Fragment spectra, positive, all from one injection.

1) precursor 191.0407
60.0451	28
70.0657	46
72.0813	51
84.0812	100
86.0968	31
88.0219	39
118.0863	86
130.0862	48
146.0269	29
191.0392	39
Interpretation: No confident match or formula. Eluted at 0.4 min.

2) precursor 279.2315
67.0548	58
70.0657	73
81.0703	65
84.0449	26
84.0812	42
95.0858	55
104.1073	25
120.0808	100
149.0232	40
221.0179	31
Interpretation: Small ions: 95.0858 C7H11+, 81.0703 C6H9+, 70.0657 C4H8N+, 67.0548 C5H7+. Commonly read as 70.0657 (proline immonium), though other structures fit. Eluted at 0.5 min.

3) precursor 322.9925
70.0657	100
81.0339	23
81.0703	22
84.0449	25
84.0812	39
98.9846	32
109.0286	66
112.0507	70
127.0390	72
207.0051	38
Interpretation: Small ions: 112.0507 C4H6N3O+, 109.0286 C6H5O2+, 84.0812 C5H10N+, 84.0449 C4H6NO+, 81.0703 C6H9+, 81.0339 C5H5O+, 70.0657 C4H8N+. Commonly read as 84.0812 (lysine or pipecolate immonium), 84.0449 (glutamate or glutamine fragment), 70.0657 (proline immonium), though other structures fit. Eluted at 0.6 min.

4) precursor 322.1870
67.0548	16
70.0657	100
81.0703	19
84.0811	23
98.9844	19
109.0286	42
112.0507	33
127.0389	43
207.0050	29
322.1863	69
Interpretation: Ion formula probably C15H24N5O3+. Estimated probability 0.54. Eluted at 0.6 min.
Assigned peaks: 67.0548: C5H7+; 70.0657: C4H8N+; 81.0703: C6H9+; 84.0811: C5H10N+; 109.0286: C6H5O2+; 112.0507: C4H6N3O+; 127.0389: C6H7O3+ (C9H17N5 lost); 322.1863: C15H24N5O3+ precursor

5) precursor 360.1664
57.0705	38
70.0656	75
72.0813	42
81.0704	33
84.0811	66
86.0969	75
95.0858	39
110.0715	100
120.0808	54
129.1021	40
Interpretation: Small ions: 120.0808 C8H10N+, 110.0715 C5H8N3+, 95.0858 C7H11+, 86.0969 C5H12N+, 84.0811 C5H10N+, 81.0704 C6H9+, 72.0813 C4H10N+, 70.0656 C4H8N+, 57.0705 C4H9+. Commonly read as 120.0808 (phenylalanine immonium), 110.0715 (histidine immonium), 86.0969 (leucine or isoleucine immonium), though other structures fit. Formula candidates: C17H22N5O4+, score 0.35. Eluted at 0.7 min.

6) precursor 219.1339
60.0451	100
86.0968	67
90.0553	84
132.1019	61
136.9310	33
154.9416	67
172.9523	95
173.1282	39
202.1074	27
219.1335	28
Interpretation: Tentatively Serylleucine, CC(C)CC(NC(=O)C(N)CO)C(=O)O or a related isomer (C9H18N2O4, [M+H]+). Class: Carboxylic acids and derivatives. Estimated probability 0.60. Eluted at 0.7 min.
Ranked candidates for C9H18N2O4 [M+H]+: Serylleucine, CC(C)CC(NC(=O)C(N)CO)C(=O)O 0.18; Ser-Ile, CCC(C)C(NC(=O)C(N)CO)C(=O)O 0.18; not listed 0.64
Assigned peaks: 60.0451: C2H6NO+ (C7H13NO3 lost); 86.0968: C5H12N+ (C4H7NO4 lost); 90.0553: C3H8NO2+ (C6H11NO2 lost); 132.1019: C6H14NO2+ (C3H5NO2 lost); 173.1282: C8H17N2O2+ (CH2O2 lost); 202.1074: C9H16NO4+ (NH3 lost); 219.1335: C9H19N2O4+ precursor

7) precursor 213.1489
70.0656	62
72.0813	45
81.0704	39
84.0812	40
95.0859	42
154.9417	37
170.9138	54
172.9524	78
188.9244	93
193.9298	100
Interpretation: Small ions: 95.0859 C7H11+, 81.0704 C6H9+. Eluted at 0.8 min.

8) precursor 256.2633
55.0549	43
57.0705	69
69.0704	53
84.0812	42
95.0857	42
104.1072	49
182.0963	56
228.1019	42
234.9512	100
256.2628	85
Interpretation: Ion formula probably C16H34NO+. Estimated probability 0.54. Eluted at 1.1 min.
Assigned peaks: 55.0549: C4H7+; 57.0705: C4H9+ (C12H25NO lost); 69.0704: C5H9+ (C11H25NO lost); 95.0857: C7H11+ (C9H23NO lost); 256.2628: C16H34NO+ precursor

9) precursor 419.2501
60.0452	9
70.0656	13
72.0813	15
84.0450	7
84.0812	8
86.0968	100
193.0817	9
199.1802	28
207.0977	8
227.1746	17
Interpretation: Small ions: 86.0968 C5H12N+, 84.0812 C5H10N+, 84.0450 C4H6NO+, 72.0813 C4H10N+, 70.0656 C4H8N+, 60.0452 C2H6NO+. Commonly read as 86.0968 (leucine or isoleucine immonium), though other structures fit. Formula candidates: C18H35N4O7+, score 0.25. Eluted at 1.6 min.

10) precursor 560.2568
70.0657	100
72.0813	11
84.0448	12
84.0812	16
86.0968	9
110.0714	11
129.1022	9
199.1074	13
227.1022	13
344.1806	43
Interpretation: Small ions: 110.0714 C5H8N3+, 86.0968 C5H12N+, 84.0812 C5H10N+, 84.0448 C4H6NO+, 72.0813 C4H10N+, 70.0657 C4H8N+. Commonly read as 84.0812 (lysine or pipecolate immonium), 70.0657 (proline immonium), though other structures fit. Formula candidates: C32H38N3O4S+, score 0.24. Eluted at 2.2 min.

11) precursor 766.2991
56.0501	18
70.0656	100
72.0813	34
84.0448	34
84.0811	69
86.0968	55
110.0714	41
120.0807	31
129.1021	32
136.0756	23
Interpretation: Small ions: 120.0807 C8H10N+, 110.0714 C5H8N3+, 86.0968 C5H12N+, 84.0811 C5H10N+, 84.0448 C4H6NO+, 72.0813 C4H10N+, 70.0656 C4H8N+, 56.0501 C3H6N+. Commonly read as 120.0807 (phenylalanine immonium), 110.0714 (histidine immonium), 86.0968 (leucine or isoleucine immonium), though other structures fit. Eluted at 2.5 min.

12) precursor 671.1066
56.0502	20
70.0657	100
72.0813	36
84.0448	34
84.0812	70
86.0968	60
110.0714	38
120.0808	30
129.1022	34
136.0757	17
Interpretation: Small ions: 136.0757 C8H10NO+, 129.1022 C6H13N2O+, 120.0808 C8H10N+, 110.0714 C5H8N3+, 86.0968 C5H12N+, 84.0812 C5H10N+, 84.0448 C4H6NO+, 72.0813 C4H10N+, 70.0657 C4H8N+, 56.0502 C3H6N+. Commonly read as 136.0757 (tyrosine immonium), 120.0808 (phenylalanine immonium), 110.0714 (histidine immonium), though other structures fit. Eluted at 2.5 min.

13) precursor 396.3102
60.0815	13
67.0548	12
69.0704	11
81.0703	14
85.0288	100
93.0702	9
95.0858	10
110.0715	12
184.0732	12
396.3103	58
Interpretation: Ion formula probably C23H42NO4+. Class: Fatty Acyls. Estimated probability 0.86. Eluted at 2.8 min.
Assigned peaks: 60.0815: C3H10N+; 67.0548: C5H7+; 69.0704: C5H9+; 81.0703: C6H9+; 85.0288: C4H5O2+; 93.0702: C7H9+; 95.0858: C7H11+; 184.0732: C9H12O4+•

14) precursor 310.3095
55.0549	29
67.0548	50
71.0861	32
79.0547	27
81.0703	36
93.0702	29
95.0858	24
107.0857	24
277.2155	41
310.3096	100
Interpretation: Ion formula probably C20H40NO+. Estimated probability 0.81. Eluted at 3.0 min.
Assigned peaks: 55.0549: C4H7+; 67.0548: C5H7+; 71.0861: C5H11+; 79.0547: C6H7+; 81.0703: C6H9+; 93.0702: C7H9+; 95.0858: C7H11+; 107.0857: C8H11+; 310.3096: C20H40NO+ precursor

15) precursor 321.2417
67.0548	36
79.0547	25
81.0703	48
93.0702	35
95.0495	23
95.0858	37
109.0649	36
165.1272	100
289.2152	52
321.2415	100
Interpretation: C20H33O3+; most likely C20H32O3 as [M+H]+. No structure assigned. Estimated probability 0.81. Eluted at 3.1 min.
Assigned peaks: 67.0548: C5H7+; 79.0547: C6H7+; 81.0703: C6H9+; 93.0702: C7H9+; 95.0495: C6H7O+; 95.0858: C7H11+; 109.0649: C7H9O+; 165.1272: C11H17O+ (C9H16O2 lost); 321.2415: C20H33O3+ precursor

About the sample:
Source: Mus musculus
Mass spectrometer: Q Exactive Plus
Preparation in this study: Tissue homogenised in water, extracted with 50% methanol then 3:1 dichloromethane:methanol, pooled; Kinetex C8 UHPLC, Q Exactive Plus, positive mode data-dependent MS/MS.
Material: oesophagus
Strain: C3H/HeJ
Treatment: infected, benznidazole
Time: 17 days after infection
Method: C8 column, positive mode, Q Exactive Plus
Health: acute Chagas disease
Title: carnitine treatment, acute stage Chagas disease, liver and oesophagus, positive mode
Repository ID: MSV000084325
